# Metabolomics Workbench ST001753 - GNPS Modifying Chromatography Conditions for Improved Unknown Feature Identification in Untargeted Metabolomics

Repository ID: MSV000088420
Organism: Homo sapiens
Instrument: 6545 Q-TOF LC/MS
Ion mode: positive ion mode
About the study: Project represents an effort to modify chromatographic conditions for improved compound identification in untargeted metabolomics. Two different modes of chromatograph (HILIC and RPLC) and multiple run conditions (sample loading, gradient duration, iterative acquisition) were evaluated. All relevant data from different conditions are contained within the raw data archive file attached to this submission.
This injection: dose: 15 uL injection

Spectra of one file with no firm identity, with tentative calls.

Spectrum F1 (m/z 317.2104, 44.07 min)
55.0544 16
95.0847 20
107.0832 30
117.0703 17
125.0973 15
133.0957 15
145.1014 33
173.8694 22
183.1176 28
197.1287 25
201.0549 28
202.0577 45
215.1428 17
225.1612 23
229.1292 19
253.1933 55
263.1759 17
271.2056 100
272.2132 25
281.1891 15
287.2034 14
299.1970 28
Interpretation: Ion C20H29O3+, likely [M+H]+ of C20H28O3; structure open.

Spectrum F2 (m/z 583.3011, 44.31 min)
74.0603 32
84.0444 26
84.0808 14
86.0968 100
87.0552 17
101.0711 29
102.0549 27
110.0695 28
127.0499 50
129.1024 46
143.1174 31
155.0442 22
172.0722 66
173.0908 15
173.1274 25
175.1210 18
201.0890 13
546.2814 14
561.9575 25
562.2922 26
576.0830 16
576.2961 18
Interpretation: Fragments with one fitting formula: 143.1174 C7H15N2O+, 129.1024 C6H13N2O+, 127.0499 C5H7N2O2+, 102.0549 C4H8NO2+, 101.0711 C4H9N2O+, 87.0552 C3H7N2O+, 86.0968 C5H12N+, 84.0808 C5H10N+, 84.0444 C4H6NO+, 74.0603 C3H8NO+.

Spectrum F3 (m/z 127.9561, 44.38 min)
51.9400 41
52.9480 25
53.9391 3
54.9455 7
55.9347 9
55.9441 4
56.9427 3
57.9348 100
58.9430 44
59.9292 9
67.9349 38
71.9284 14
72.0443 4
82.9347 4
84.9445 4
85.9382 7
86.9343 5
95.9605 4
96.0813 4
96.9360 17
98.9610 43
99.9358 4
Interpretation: Likely inorganic or metal-containing ion. Confidence 0.80.

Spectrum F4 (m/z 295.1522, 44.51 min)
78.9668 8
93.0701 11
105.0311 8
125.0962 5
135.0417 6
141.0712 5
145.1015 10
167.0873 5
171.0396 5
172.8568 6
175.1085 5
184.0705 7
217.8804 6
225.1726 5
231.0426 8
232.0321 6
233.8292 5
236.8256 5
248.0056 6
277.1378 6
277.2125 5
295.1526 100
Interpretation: Fragments with one fitting formula: 145.1015 C11H13+, 125.0962 C8H13O+, 93.0701 C7H9+.

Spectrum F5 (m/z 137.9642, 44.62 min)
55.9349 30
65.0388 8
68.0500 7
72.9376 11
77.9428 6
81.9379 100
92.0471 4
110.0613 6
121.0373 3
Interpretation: Likely inorganic or metal-containing ion. Confidence 0.80.

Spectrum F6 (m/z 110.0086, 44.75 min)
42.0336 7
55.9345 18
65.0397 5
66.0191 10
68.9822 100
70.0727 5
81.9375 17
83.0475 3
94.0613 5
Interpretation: Likely inorganic or metal-containing ion. Confidence 0.80.

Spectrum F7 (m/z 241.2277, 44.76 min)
43.0557 33
44.0129 14 CH2NO+ loss of C13H27N
55.0536 62 C4H7+ loss of C10H22N2O
57.0694 30 C4H9+ loss of C10H20N2O
58.0660 44 C3H8N+ loss of C11H21NO
61.0390 16
69.0700 60 C5H9+ loss of C9H20N2O
71.0859 57 C5H11+ loss of C9H18N2O
73.0392 100 C2H5N2O+ loss of C12H24
79.0521 10
81.0457 18
83.0471 27
83.0853 77 C6H11+ loss of C8H18N2O
97.9680 21
98.9874 22
109.1024 15
133.0043 21
135.0576 17
144.9173 13
178.9074 14
182.1878 37
204.9062 41
Interpretation: Ion C14H29N2O+, likely [M+H]+ of C14H28N2O; structure open. Confidence 0.75.

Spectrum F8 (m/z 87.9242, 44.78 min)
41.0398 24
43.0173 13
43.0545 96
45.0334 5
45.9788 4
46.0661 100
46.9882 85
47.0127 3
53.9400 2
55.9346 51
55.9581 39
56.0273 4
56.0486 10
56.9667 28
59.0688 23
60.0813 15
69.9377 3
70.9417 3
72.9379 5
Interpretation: No annotation.

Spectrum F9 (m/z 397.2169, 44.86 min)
76.0216 8 C2H6NS+
162.0229 14
179.0485 19
219.1741 100 C15H23O+ loss of C5H10N2O3S
220.1771 5
Interpretation: Best ion formula, uncertain: C20H33N2O4S+. Class: Carboxylic acids and derivatives. Confidence 0.58.

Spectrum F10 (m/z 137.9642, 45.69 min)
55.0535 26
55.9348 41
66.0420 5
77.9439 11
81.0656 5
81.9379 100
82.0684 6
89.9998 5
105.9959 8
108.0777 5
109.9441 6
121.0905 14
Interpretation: Likely inorganic or metal-containing ion. Confidence 0.80.

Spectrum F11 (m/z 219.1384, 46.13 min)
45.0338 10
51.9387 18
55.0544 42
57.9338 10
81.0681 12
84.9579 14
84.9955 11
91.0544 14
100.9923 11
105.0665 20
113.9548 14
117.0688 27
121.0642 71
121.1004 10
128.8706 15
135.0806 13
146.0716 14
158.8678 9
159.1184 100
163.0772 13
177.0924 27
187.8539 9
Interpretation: Best ion formula, uncertain: C14H19O2+.

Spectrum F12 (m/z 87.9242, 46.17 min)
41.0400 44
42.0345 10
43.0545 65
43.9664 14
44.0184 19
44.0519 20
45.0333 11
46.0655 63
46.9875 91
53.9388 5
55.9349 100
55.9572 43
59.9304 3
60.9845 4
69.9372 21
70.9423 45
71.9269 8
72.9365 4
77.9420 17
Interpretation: No annotation.

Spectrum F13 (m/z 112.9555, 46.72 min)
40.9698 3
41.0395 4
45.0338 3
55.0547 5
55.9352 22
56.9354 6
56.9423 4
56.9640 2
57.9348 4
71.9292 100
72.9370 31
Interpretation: Likely inorganic or metal-containing ion. Confidence 0.80.

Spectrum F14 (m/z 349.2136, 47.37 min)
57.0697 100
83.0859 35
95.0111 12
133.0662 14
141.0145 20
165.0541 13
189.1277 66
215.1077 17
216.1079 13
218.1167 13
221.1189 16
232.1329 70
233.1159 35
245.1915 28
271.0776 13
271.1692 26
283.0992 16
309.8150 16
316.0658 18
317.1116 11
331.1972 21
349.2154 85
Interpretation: Fragments with one fitting formula: 83.0859 C6H11+, 57.0697 C4H9+.

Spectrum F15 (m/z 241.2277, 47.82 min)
41.0384 13 C3H5+
43.0555 12
44.0491 19 C2H6N+ loss of C12H23NO
55.0542 61 C4H7+ loss of C10H22N2O
57.0694 58 C4H9+ loss of C10H20N2O
61.0388 35
69.0690 44 C5H9+ loss of C9H20N2O
71.0487 46 C4H7O+ loss of C10H22N2
71.0856 32 C5H11+ loss of C9H18N2O
73.0402 100 C2H5N2O+ loss of C12H24
83.0849 31 C6H11+ loss of C8H18N2O
85.1005 40 C6H13+ loss of C8H16N2O
91.0525 13
95.0844 19
107.0861 23 C8H11+ loss of C6H18N2O
112.0764 16 C6H10NO+ loss of C8H19N
114.9552 19
136.0849 18
141.9794 16
162.9799 24
167.8557 17
196.0188 29
Interpretation: Best ion formula, uncertain: C14H29N2O+. Confidence 0.54.
